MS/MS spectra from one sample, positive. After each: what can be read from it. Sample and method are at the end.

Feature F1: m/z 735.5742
**TOP [above 60% of base peak]** 379.2822
**HIGH [25-60%]** 380.2846
**MID [5-25%]** 110.0503 / 117.0915 [C6H13O2+] / 157.1205 / 189.1250 [C11H18NaO+] / 208.1518 / 209.1539 [C13H21O2+] / 217.1084 [C10H17O5+] / 261.0277 / 281.1135 / 314.1160 / 330.3910 / 333.9161 / 353.2332 [C20H33O5+] / 365.1306 / 376.2719 / 377.2713 [C23H37O4+] / 378.8096 / 380.6729 / 381.2006 / 381.2834 [C19H41O7+] / 391.9999 / 438.2899 / 642.5121 / 655.1304 / 681.4200 / 695.4348
Assignment: A weak lead: MG 18:1, C21H40O4, [2M+Na]+. Another ion of the same compound would help confirm this. Confidence 0.52. Eluted at 459 s.

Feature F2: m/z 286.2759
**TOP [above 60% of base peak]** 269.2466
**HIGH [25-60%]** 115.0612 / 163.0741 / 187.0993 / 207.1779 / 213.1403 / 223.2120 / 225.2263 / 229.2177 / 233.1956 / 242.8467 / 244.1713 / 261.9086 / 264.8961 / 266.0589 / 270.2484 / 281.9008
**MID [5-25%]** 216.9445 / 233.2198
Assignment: Tentative composition C17H36NO2+. A better scan would help confirm this. Much of the strong signal is not assigned to this ion. Eluted at 504 s.

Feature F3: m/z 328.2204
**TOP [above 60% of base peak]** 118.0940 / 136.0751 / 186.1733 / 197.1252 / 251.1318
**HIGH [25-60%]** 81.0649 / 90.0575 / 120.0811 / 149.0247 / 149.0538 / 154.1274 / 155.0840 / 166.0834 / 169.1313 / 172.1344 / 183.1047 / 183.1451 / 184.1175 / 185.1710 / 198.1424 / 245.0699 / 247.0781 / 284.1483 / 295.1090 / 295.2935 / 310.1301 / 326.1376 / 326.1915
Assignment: By mass alone: 172.1344 C9H18NO2+, 120.0811 C8H10N+. Commonly read as 120.0811 (phenylalanine immonium), though other structures fit. Eluted at 149 s.

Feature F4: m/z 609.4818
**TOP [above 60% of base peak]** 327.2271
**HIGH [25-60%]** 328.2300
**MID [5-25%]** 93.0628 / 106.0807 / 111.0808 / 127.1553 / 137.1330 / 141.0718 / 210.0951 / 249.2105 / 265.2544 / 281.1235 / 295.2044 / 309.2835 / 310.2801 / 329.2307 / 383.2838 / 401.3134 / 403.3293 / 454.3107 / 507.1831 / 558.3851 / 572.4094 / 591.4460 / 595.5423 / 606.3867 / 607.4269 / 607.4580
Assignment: By mass alone: 137.1330 C10H17+. Eluted at 482 s.

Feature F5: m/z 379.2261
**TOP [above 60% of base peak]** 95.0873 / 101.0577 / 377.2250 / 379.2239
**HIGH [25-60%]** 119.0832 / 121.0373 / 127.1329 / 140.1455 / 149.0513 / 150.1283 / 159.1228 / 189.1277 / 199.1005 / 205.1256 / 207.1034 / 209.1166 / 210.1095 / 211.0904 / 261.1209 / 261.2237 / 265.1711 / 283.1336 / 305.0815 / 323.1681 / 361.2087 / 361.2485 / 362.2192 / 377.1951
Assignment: By mass alone: 159.1228 C6H15N4O+, 150.1283 C10H16N+. Eluted at 260 s.

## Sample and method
Organism: Homo sapiens
Instrument: maXis
Clinical group: healthy
Material: skin swab, Face
Method: C18 positive ESI, maXis Q-TOF
Time: week 9
Treatment: personal products resumed
Data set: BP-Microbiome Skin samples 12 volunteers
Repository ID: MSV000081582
